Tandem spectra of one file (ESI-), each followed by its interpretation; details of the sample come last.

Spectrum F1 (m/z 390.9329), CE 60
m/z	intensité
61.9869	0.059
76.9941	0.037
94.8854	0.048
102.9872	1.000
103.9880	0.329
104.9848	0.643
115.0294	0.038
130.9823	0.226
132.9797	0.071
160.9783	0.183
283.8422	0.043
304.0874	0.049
Reads as inorganic or metal-containing ion. Confidence 0.65. Elutes at 1.2 min.

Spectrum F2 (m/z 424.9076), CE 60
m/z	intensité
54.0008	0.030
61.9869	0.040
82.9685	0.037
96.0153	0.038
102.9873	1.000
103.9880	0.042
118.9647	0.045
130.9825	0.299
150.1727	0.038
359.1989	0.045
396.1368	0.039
Reads as inorganic or metal-containing ion. Confidence 0.80. Elutes at 1.3 min.

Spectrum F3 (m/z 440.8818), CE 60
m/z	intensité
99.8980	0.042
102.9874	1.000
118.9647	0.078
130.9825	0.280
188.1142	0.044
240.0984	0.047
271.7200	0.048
Reads as inorganic or metal-containing ion. Confidence 0.65. Elutes at 1.3 min.

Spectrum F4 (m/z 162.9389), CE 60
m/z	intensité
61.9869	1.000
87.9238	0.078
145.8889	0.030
Reads as inorganic or metal-containing ion. Confidence 0.65. Elutes at 1.4 min.

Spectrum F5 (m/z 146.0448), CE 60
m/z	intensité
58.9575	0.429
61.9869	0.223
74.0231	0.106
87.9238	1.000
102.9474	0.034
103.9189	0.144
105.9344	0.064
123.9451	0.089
Reads as inorganic or metal-containing ion. Confidence 0.80. Elutes at 2.3 min.

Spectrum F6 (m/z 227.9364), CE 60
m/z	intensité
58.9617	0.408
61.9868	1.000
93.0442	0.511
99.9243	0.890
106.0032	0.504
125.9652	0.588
Reads as inorganic or metal-containing ion. Confidence 0.65. Elutes at 2.5 min.

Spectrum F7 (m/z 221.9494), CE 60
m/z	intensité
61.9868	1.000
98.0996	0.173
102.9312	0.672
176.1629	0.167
Reads as inorganic or metal-containing ion. Confidence 0.65. Elutes at 2.7 min.

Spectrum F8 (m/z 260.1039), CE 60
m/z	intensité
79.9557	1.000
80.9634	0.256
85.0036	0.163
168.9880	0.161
Tentative composition C13H14N3O3-. Much of the strong signal is not assigned to this ion. Elutes at 3.2 min.

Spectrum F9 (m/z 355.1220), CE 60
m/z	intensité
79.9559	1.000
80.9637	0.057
Tentative composition C17H23O6S-. Much of the strong signal is not assigned to this ion. Elutes at 4.0 min.

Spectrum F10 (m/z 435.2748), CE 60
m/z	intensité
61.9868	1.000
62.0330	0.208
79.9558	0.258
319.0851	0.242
Tentative composition C25H39O6-. Much of the strong signal is not assigned to this ion. Elutes at 4.4 min.

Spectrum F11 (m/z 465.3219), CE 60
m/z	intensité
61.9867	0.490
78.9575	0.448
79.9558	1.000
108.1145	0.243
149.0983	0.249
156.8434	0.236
Tentative composition C27H45O6-. Much of the strong signal is not assigned to this ion. Elutes at 4.5 min.

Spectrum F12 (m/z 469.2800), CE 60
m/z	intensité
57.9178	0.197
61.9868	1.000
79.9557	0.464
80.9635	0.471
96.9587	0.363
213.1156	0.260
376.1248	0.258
Tentative composition C25H41O8-. This ion alone may not settle the call. Much of the strong signal is not assigned to this ion. Elutes at 4.5 min.

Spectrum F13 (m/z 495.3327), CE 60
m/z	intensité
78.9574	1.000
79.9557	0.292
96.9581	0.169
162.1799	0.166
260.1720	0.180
Tentative composition C28H47O7-. This ion alone may not settle the call. Much of the strong signal is not assigned to this ion. Elutes at 4.7 min.

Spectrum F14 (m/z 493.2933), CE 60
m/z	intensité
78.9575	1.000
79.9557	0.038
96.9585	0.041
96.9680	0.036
Tentative composition C29H42NaO5-. This ion alone may not settle the call. Much of the strong signal is not assigned to this ion. Elutes at 5.7 min.

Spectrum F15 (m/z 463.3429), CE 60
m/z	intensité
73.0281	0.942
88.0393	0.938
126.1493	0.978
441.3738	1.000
Tentative composition C28H47O5-. Much of the strong signal is not assigned to this ion. Elutes at 6.1 min.

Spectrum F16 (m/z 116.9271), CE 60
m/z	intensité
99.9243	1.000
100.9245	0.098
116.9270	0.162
Reads as inorganic or metal-containing ion. Confidence 0.65. Elutes at 6.3 min.

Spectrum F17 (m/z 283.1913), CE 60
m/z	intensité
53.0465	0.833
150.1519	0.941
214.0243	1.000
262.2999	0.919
Composition C16H27O4-; not identified further. Much of the strong signal is not assigned to this ion. Elutes at 6.6 min.

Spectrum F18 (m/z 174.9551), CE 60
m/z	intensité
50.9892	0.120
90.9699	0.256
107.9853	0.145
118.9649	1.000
Reads as inorganic or metal-containing ion. Confidence 0.65. Elutes at 6.7 min.

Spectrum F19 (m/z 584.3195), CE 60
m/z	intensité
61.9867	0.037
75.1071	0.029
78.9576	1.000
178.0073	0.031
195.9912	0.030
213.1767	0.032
Tentative composition C26H51NO11P-. Much of the strong signal is not assigned to this ion. Elutes at 6.9 min.

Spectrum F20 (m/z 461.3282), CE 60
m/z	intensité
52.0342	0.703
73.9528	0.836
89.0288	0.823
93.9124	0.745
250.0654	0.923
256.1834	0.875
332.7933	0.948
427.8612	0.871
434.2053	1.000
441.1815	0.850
Tentative composition C28H45O5-. This scan alone may not settle the call. Much of the strong signal is not assigned to this ion. Elutes at 7.4 min.

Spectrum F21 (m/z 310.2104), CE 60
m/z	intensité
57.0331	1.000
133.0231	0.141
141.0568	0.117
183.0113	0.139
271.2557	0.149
Tentative composition C18H29O4-. The selected precursor is its M+1 isotope peak. Elutes at 8.0 min.

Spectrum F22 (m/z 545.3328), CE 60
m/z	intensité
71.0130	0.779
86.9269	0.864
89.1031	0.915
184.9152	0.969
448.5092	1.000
Tentative composition C28H49O10-. Much of the strong signal is not assigned to this ion. Elutes at 8.9 min.

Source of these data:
Sample origin: Rattus norvegicus
Instrument: Thermo Q Exactive Orbitrap
This injection: time: 2 weeks; dose: 100 mg/kg body weight; material: feces; health: CCl4-induced liver fibrosis; concentration: 100 mg/kg (body weight)
Data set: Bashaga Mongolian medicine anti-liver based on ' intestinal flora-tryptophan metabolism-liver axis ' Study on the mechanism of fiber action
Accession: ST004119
